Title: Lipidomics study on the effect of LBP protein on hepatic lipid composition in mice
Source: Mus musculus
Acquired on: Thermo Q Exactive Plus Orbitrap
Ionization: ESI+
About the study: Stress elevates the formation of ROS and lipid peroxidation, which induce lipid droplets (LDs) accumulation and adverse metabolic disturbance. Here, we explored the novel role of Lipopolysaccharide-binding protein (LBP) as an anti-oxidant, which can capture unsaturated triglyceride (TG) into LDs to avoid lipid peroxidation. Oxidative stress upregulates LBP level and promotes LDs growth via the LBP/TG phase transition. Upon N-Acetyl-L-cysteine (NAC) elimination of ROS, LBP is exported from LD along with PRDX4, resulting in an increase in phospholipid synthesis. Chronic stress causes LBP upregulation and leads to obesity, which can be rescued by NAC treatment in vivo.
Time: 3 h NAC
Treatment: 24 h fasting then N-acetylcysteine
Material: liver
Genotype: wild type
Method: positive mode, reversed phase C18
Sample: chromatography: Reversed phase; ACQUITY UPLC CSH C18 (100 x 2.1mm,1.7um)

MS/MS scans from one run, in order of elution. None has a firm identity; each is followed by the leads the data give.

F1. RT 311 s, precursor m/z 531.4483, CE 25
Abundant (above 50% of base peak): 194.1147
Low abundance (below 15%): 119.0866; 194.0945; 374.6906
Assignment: Ion formula probably C33H59N2O3+. Another ion of the same compound would help confirm this. Much of the strong signal is not assigned to this ion.

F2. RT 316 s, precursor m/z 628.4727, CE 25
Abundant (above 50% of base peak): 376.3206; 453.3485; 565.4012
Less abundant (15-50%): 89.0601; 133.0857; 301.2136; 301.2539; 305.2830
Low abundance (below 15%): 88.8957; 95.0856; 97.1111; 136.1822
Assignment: Low-mass fragments fit 95.0856 C7H11+, 89.0601 C4H9O2+.

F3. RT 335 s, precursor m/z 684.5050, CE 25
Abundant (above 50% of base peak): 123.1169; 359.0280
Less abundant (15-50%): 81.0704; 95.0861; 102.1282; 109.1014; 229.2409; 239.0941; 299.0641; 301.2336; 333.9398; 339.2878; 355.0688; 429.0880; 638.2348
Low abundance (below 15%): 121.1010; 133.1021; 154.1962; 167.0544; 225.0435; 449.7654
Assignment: Low-mass fragments fit 133.1021 C10H13+, 123.1169 C9H15+, 121.1010 C9H13+, 109.1014 C8H13+, 102.1282 C6H16N+, 95.0861 C7H11+, 81.0704 C6H9+.
